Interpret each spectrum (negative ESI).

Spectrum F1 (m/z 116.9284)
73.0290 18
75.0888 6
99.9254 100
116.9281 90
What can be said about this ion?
Likely inorganic or metal-containing ion. This scan alone may not settle the call. Confidence 0.78. Elutes at 12.9 min. Energy setting: 35.

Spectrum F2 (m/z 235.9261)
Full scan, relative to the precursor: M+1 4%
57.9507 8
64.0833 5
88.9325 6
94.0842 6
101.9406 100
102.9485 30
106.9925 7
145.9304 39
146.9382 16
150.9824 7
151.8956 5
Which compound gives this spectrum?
Likely inorganic or metal-containing ion. Confidence 0.80. Elutes at 12.9 min. Energy setting: 35.

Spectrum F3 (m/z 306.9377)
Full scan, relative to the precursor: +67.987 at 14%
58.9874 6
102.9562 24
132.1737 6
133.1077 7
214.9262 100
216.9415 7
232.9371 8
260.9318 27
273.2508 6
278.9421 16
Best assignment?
Likely inorganic or metal-containing ion. Confidence 0.80. Elutes at 12.9 min. Energy setting: 35.

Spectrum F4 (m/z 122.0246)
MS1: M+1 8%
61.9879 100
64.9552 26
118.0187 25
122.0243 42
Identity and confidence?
Ion formula probably C6H4NO2-. This scan alone may not settle the call. Some main peaks are unassigned, so the spectrum may be mixed. Elutes at 12.9 min. Energy setting: 35.

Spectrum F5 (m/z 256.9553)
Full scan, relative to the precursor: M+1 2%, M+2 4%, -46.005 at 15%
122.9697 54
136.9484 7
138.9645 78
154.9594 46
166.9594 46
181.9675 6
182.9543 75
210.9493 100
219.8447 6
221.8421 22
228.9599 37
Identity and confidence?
Likely inorganic or metal-containing ion. Confidence 0.80. Elutes at 12.9 min. Energy setting: 35.

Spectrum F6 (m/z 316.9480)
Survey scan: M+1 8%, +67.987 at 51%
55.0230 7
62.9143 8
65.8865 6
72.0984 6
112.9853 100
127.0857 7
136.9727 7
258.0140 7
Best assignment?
Likely inorganic or metal-containing ion. Confidence 0.65. Elutes at 12.9 min. Energy setting: 35.

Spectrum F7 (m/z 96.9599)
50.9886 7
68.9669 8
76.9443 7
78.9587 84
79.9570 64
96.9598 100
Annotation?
Likely inorganic or metal-containing ion. This scan alone may not settle the call. Confidence 0.78. Elutes at 12.9 min. Energy setting: 35.

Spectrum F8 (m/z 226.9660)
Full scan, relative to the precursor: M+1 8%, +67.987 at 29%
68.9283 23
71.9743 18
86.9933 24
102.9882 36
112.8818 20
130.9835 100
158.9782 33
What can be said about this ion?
Likely inorganic or metal-containing ion. This scan alone may not settle the call. Confidence 0.78. Elutes at 12.9 min. Energy setting: 35.

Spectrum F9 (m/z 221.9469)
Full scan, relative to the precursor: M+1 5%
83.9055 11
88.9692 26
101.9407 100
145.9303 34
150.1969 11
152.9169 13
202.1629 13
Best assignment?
Likely metal adduct ion. Confidence 0.60. Elutes at 13.0 min. Energy setting: 35.

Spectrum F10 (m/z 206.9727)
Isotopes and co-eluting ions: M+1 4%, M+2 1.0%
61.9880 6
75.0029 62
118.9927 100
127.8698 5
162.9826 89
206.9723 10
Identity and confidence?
Likely inorganic or metal-containing ion. This scan alone may not settle the call. Confidence 0.78. Elutes at 12.9 min. Energy setting: 35.

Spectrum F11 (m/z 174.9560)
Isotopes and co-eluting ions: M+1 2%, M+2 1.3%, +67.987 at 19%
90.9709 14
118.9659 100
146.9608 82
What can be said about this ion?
Reads as calcium adduct ion (CaC3H3O6-). Confidence 0.89. Elutes at 12.9 min. Energy setting: 35.

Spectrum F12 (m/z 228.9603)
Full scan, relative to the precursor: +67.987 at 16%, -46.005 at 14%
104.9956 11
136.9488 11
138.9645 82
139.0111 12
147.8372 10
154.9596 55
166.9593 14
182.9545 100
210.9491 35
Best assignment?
Likely inorganic or metal-containing ion. Confidence 0.80. Elutes at 13.0 min. Energy setting: 35.

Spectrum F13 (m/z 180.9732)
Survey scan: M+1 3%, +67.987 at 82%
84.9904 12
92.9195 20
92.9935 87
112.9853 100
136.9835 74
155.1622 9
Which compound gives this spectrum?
Likely inorganic or metal-containing ion. Confidence 0.80. Elutes at 13.0 min. Energy setting: 35.

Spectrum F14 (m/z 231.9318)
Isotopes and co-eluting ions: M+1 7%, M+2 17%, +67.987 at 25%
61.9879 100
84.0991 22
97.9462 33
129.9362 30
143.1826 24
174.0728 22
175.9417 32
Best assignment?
Likely inorganic or metal-containing ion. Confidence 0.80. Elutes at 13.0 min. Energy setting: 35.

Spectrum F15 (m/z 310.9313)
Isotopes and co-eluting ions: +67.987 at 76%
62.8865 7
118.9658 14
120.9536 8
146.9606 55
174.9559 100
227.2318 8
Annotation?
Likely inorganic or metal-containing ion. Confidence 0.80. Elutes at 13.0 min. Energy setting: 35.

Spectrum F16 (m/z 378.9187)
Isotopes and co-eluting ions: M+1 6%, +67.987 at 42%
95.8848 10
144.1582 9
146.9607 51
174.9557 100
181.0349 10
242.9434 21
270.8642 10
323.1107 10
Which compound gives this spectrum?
Likely inorganic or metal-containing ion. Confidence 0.80. Elutes at 12.9 min. Energy setting: 35.

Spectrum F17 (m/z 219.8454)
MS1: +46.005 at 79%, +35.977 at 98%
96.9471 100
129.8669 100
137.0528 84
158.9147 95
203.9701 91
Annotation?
Likely inorganic or metal-containing ion. Confidence 0.65. Elutes at 12.9 min. Energy setting: 35.

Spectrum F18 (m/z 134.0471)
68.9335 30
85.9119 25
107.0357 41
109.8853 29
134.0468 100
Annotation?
Ion formula probably C5H4N5-. Elutes at 12.9 min. Energy setting: 35.

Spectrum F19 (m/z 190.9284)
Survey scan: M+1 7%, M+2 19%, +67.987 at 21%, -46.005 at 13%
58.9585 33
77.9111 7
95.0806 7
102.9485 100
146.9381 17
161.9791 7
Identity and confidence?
Likely inorganic or metal-containing ion. Confidence 0.80. Elutes at 13.0 min. Energy setting: 35.

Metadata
Species: Vibrio cholerae
MS platform: Thermo Fusion Orbitrap
Run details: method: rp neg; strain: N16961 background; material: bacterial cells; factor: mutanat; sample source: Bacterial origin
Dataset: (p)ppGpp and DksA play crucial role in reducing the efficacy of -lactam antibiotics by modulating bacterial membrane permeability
